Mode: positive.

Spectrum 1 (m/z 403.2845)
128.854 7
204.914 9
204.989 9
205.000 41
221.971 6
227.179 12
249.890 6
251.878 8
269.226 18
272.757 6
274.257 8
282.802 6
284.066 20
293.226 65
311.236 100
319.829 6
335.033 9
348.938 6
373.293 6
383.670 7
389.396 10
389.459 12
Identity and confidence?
C25H39O4+; most likely C25H38O4 as [M+H]+. No structure assigned. This scan alone may not settle the call. (p = 0.74). Retention time: 20.0 min.

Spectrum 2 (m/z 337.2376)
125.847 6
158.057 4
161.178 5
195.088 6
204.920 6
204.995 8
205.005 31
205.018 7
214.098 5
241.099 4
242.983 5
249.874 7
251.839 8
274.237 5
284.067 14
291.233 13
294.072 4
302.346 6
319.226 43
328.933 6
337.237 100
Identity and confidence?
Fragments: 319.226 C20H31O3+, 291.233 C19H31O2+. Ion formula C20H33O4+; adduct and structure open. Retention time: 11.1 min.

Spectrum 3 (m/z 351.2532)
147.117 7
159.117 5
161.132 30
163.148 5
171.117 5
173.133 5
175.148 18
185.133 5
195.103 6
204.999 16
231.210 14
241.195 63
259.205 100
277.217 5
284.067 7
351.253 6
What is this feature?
Ion formula C21H35O4+; adduct and structure open. (p = 1.00). Retention time: 16.1 min.

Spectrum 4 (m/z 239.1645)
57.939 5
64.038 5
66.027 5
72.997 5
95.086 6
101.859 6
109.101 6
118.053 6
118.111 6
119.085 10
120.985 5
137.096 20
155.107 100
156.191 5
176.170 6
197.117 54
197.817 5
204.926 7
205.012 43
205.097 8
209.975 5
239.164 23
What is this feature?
Peaks explained: 197.117 C11H17O3+, 155.107 C9H15O2+, 137.096 C9H13O+, 119.085 C9H11+, 109.101 C8H13+, 95.086 C7H11+. Best ion formula, uncertain: C14H23O3+. (p = 0.64). Retention time: 7.2 min.

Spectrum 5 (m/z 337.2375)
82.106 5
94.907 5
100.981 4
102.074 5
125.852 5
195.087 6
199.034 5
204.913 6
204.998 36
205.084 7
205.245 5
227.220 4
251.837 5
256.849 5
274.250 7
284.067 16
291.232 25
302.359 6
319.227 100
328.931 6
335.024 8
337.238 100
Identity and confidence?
Neutral losses: H2O to 319.227, CH2O2 to 291.232. Retention time: 11.6 min.

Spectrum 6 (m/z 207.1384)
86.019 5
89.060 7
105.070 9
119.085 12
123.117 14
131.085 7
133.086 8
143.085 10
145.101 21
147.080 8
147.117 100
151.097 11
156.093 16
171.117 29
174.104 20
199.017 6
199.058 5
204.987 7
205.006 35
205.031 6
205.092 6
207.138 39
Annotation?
Fragment formulas: 171.117 C13H15+, 147.117 C11H15+, 145.101 C11H13+. Best ion formula, uncertain: C13H19O2+. (p = 0.75). Retention time: 4.8 min.

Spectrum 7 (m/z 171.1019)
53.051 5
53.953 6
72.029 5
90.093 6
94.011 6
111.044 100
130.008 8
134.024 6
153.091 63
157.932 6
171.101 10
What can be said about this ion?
Best ion formula, uncertain: C9H15O3+. (p = 0.67). Retention time: 3.1 min.

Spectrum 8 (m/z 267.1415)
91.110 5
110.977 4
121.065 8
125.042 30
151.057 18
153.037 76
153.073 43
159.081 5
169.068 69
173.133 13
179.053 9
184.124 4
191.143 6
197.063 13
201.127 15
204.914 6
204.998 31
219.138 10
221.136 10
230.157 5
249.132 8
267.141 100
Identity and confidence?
Best ion formula, uncertain: C15H23O2S+. (p = 0.81). Retention time: 10.9 min.

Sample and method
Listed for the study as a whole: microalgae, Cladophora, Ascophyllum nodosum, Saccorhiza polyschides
Mass spectrometer: LTQ Orbitrap
Strain: CCAP 940-1B
Material: microalgal culture extract
Extract: ethyl acetate
Data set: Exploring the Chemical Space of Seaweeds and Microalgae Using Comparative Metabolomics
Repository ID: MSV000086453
